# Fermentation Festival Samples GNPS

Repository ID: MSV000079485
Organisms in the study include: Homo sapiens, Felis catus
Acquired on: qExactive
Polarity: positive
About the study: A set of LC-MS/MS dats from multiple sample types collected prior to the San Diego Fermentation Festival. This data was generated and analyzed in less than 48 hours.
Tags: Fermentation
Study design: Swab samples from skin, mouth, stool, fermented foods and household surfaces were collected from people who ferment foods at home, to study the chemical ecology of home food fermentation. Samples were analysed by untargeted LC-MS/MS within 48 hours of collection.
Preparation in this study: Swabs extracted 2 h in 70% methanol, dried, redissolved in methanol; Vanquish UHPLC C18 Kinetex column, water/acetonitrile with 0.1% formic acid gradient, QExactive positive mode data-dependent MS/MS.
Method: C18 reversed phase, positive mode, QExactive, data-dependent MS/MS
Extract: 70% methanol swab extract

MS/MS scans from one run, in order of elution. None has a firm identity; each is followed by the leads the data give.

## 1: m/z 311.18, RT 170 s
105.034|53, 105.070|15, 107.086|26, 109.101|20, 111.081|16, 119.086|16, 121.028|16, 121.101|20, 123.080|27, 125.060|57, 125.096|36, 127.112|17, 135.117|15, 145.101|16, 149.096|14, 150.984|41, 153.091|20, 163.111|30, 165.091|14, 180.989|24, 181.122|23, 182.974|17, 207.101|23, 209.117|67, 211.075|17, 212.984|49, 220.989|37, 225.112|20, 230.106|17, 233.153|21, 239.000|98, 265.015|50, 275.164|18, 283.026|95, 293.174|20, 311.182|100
By mass alone: 149.096 C10H13O+, 145.101 C11H13+, 135.117 C10H15+, 127.112 C8H15O+, 125.096 C8H13O+, 125.060 C7H9O2+, 123.080 C8H11O+, 119.086 C9H11+, 111.081 C7H11O+, 109.101 C8H13+, 107.086 C8H11+, 105.070 C8H9+. No confident formula. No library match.

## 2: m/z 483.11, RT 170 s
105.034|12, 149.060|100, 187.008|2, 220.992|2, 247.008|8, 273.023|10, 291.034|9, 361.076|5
No confident formula. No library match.

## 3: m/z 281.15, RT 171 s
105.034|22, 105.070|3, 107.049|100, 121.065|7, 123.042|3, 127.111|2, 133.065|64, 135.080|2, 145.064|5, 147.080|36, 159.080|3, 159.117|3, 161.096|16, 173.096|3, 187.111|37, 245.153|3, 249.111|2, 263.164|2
By mass alone: 121.065 C8H9O+, 107.049 C7H7O+. No confident formula. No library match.
